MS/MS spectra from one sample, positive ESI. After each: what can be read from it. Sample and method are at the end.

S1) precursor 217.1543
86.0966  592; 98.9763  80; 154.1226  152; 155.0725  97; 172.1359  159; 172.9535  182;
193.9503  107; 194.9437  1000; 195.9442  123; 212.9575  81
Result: C10H21N2O3+; most likely C10H20N2O3 as [M+H]+. No structure assigned. Much of the strong signal is not assigned to this ion. RT = 77 s

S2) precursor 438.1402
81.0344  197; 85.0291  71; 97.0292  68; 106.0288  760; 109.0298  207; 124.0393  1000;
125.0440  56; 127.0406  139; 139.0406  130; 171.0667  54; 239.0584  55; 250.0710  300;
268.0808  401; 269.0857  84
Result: C20H24NO10+; most likely C20H23NO10 as [M+H]+. No structure assigned. Class: Organooxygen compounds. RT = 109 s.
Assigned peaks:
81.0344 = C5H5O+
85.0291 = C4H5O2+
97.0292 = C5H5O2+
106.0288 = C6H4NO+
124.0393 = C6H6NO2+
250.0710 = C12H12NO5+
268.0808 = C12H14NO6+

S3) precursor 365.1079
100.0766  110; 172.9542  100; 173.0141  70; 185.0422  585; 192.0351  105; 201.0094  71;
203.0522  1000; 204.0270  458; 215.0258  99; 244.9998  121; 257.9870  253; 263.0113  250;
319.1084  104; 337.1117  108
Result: Mass differences fit CO to 337.1117. Low-mass fragments fit 100.0766 C5H10NO+. No formula scored well. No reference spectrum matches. RT = 39 s

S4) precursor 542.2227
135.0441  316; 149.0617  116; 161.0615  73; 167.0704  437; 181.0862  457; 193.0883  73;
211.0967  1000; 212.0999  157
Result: Tentative composition C25H36NO12+. This ion alone may not settle the call. RT = 127 s.
Assigned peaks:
135.0441 = C8H7O2+
167.0704 = C9H11O3+
181.0862 = C10H13O3+
211.0967 = C11H15O4+

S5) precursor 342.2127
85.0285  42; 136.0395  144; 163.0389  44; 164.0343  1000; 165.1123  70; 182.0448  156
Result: Tentative composition C14H32NO8+. The call may need more than this one scan. RT = 44 s

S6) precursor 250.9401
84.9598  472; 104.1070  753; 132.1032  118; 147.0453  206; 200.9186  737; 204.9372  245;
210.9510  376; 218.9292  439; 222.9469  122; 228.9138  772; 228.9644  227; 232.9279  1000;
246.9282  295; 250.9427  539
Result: Likely inorganic or metal-containing ion. RT = 79 s

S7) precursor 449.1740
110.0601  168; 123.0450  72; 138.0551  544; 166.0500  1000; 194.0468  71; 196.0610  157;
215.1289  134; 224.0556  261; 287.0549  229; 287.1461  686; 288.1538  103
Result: Low-mass fragments fit 138.0551 C7H8NO2+, 123.0450 C7H7O2+, 110.0601 C6H8NO+. No formula scored well. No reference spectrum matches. RT = 123 s

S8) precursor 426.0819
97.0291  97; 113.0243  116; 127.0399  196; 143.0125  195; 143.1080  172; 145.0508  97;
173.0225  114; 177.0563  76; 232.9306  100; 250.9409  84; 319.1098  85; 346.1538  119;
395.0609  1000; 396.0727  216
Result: Low-mass fragments fit 113.0243 C5H5O3+, 97.0291 C5H5O2+. No formula scored well. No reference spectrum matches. RT = 144 s

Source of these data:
Organism or sample type: Zea mays
Acquired on: Q-Exactive
Preparation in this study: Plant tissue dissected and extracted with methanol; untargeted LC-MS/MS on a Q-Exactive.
Material: corn plant tissue
Treatment: untreated control
Extract: methanol
Data set: Corn-Bacillus Interaction V
Tags: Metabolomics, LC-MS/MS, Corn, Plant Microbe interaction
